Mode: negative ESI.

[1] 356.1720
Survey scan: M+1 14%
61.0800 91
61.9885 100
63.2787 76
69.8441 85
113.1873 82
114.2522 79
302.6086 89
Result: Ion formula probably C17H26NO7-. This scan alone may not settle the call. Much of the strong signal is not assigned to this ion. RT 3.2 min. Collision energy 77.

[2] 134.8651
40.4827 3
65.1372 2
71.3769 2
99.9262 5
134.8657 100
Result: Likely inorganic or metal-containing ion. This scan alone may not settle the call. Confidence 0.78. The spectrum may be mixed. RT 3.2 min. Collision energy 77.

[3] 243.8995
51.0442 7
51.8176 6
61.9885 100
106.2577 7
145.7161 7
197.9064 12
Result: Likely inorganic or metal-containing ion. This scan alone may not settle the call. Confidence 0.78. RT 3.2 min. Collision energy 77.

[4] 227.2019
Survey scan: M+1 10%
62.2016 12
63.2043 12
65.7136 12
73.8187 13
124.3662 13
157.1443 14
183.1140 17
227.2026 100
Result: Ion formula C14H27O2-; adduct and structure open. This scan alone may not settle the call. RT 3.2 min. Collision energy 77.

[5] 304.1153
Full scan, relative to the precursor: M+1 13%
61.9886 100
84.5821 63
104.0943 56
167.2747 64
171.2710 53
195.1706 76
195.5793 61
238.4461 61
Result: Ion formula probably C11H18N3O7-. Much of the strong signal is not assigned to this ion. RT 3.2 min. Collision energy 77.

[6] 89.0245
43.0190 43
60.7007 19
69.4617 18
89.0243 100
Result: Ion formula C3H5O3-; adduct and structure open. This scan alone may not settle the call. Confidence 0.98. RT 3.2 min. Collision energy 77.
Peak assignments: 89.0243 precursor; 43.0190 C2H3O- (CH2O2 lost)

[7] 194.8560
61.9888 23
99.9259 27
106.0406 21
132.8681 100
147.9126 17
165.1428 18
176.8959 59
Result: Likely inorganic or metal-containing ion. Confidence 0.80. RT 3.2 min. Collision energy 77.

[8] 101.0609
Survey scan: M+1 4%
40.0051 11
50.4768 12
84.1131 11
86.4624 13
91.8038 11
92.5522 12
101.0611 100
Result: Ion formula probably C5H9O2-. This scan alone may not settle the call. RT 3.2 min. Collision energy 77.

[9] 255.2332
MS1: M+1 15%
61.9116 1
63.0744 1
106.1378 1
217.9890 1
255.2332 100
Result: Ion formula C16H31O2-; adduct and structure open. Possibly formed in the source. RT 3.2 min. Collision energy 77.

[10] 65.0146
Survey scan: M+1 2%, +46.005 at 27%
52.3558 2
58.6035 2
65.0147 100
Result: Ion formula probably C3HN2-. This scan alone may not settle the call. RT 3.2 min. Collision energy 77.

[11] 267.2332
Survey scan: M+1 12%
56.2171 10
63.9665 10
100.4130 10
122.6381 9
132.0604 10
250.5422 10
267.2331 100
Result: Ion formula probably C17H31O2-. This scan alone may not settle the call. RT 3.2 min. Collision energy 77.

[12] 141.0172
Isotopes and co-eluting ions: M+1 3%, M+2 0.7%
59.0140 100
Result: Ion formula probably C4H6NaO4-. Another ion of the same compound would help confirm this. Confidence 0.74. RT 3.2 min. Collision energy 77.
Peak assignments: 59.0140 C2H3O2- (C2H3NaO2 lost)

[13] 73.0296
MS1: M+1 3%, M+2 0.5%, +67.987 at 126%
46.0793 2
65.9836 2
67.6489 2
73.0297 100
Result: Ion formula C3H5O2-; adduct and structure open. This scan alone may not settle the call. RT 3.2 min. Collision energy 77.

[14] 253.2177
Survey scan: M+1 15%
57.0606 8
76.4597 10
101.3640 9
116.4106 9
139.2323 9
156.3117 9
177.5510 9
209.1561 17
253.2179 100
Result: Ion formula C16H29O2-; adduct and structure open. This scan alone may not settle the call. RT 3.2 min. Collision energy 77.

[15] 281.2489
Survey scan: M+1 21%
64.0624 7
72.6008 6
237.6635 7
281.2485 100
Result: Ion formula C18H33O2-; adduct and structure open. This scan alone may not settle the call. RT 3.2 min. Collision energy 77.

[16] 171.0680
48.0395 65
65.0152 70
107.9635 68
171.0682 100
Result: Ion formula probably C9H7N4-. The spectrum may be mixed. RT 3.2 min. Collision energy 77.

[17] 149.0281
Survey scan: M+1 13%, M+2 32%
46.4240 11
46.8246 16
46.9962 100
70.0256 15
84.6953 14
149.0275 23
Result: Ion formula probably C5H9O3S-. Confidence 0.78. RT 3.2 min. Collision energy 77.
Candidates for C5H10O3S [M-H]-, with the chance of each: 2-hydroxy-4-(methylthio)butanoate, CSCCC(O)C(=O)O (0.30); [4-(hydroxymethyl)-1,3-oxathiolan-5-yl]methanol, OCC1OCSC1CO (0.04); something else (0.66)
Peak assignments: 149.0275 precursor; 46.9962 CH3S-

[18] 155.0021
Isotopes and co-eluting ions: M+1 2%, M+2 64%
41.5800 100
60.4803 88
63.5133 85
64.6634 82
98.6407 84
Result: Ion formula probably C3H7O5S-. This scan alone may not settle the call. Much of the strong signal is not assigned to this ion. RT 3.3 min. Collision energy 77.

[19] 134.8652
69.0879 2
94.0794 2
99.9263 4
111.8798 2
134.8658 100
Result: Likely inorganic or metal-containing ion. This scan alone may not settle the call. Confidence 0.78. The spectrum may be mixed. RT 3.3 min. Collision energy 77.

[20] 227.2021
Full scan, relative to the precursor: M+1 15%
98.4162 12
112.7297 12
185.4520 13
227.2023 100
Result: Ion formula C14H27O2-; adduct and structure open. This scan alone may not settle the call. RT 3.3 min. Collision energy 77.

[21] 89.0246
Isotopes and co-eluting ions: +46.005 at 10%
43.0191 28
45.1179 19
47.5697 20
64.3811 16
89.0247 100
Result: Ion formula C3H5O3-; adduct and structure open. This scan alone may not settle the call. RT 3.3 min. Collision energy 77.

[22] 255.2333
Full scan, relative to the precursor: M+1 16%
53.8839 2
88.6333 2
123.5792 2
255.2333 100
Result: Ion formula probably C16H31O2-. This scan alone may not settle the call. RT 3.3 min. Collision energy 77.

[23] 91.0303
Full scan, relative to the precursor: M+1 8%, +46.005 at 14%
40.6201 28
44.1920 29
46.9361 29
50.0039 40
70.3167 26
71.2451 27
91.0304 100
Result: Ion formula C5H3N2-; adduct and structure open. This scan alone may not settle the call. RT 3.3 min. Collision energy 77.

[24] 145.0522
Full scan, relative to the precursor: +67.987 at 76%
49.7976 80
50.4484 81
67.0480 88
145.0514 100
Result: Ion formula C7H5N4-; adduct and structure open. This scan alone may not settle the call. Much of the strong signal is not assigned to this ion. RT 3.3 min. Collision energy 77.

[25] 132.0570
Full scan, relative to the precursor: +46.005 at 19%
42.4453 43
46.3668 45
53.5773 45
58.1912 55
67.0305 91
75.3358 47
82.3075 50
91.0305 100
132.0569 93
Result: Ion C7H6N3-, likely [M-H]- of C7H7N3; structure open. Much of the strong signal is not assigned to this ion. RT 3.3 min. Collision energy 77.

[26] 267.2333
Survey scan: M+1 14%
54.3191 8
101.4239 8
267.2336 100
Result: Ion formula probably C17H31O2-. This scan alone may not settle the call. RT 3.3 min. Collision energy 77.

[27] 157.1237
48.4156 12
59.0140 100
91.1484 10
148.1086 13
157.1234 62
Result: Ion C9H17O2-, likely [M-H]- of C9H18O2; structure open. This scan alone may not settle the call. Confidence 0.78. The spectrum may be mixed. RT 3.3 min. Collision energy 77.
Candidates for C9H18O2 [M-H]-, with the chance of each: Heptyl acetate, CCCCCCCOC(C)=O (0.26); something else (0.74)
Peak assignments: 157.1234 precursor; 59.0140 C2H3O2- (C7H14 lost)

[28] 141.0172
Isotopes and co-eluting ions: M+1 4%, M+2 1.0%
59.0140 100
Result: Ion formula probably C4H6NaO4-. Another ion of the same compound would help confirm this. Confidence 0.50. RT 3.3 min. Collision energy 77.
Peak assignments: 59.0140 C2H3O2- (C2H3NaO2 lost)

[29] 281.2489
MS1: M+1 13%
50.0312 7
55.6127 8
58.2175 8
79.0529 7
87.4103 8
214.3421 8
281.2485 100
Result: Ion formula C18H33O2-; adduct and structure open. This scan alone may not settle the call. RT 3.3 min. Collision energy 77.

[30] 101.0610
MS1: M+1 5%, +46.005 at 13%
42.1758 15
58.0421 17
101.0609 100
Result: Ion formula probably C5H9O2-. This scan alone may not settle the call. Confidence 0.86. RT 3.3 min. Collision energy 77.
Candidates for C5H10O2 [M-H]-, with the chance of each: 2-methylbutanoate, CCC(C)C(=O)O (0.28); isovalerate, CC(C)CC(=O)O (0.07); Pivalic acid, CC(C)(C)C(=O)O (0.04); something else (0.61)

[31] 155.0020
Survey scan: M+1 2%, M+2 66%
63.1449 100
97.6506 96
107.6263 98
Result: Ion formula probably C3H7O5S-. This scan alone may not settle the call. Much of the strong signal is not assigned to this ion. RT 3.3 min. Collision energy 77.

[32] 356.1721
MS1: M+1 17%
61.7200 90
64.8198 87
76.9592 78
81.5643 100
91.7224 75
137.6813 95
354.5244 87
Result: Ion formula probably C17H26NO7-. This scan alone may not settle the call. Much of the strong signal is not assigned to this ion. RT 3.3 min. Collision energy 77.

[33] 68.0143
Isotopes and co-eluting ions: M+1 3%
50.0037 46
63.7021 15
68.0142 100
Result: Ion C3H2NO-, likely [M-H]- of C3H3NO; structure open. This scan alone may not settle the call. Confidence 0.82. RT 3.3 min. Collision energy 77.
Peak assignments: 68.0142 precursor; 50.0037 C3N- (H2O lost)

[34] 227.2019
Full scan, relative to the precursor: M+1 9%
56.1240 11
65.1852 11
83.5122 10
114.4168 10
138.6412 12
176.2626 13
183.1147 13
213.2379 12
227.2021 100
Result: Ion formula C14H27O2-; adduct and structure open. This scan alone may not settle the call. RT 3.3 min. Collision energy 77.

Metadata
Organism: Escherichia coli
Acquired on: Thermo Orbitrap Exploris 240
Sample metadata: material: bacterial cell pellet; dose: 4x MIC; time: 4 h; strain: clinical isolate
Dataset: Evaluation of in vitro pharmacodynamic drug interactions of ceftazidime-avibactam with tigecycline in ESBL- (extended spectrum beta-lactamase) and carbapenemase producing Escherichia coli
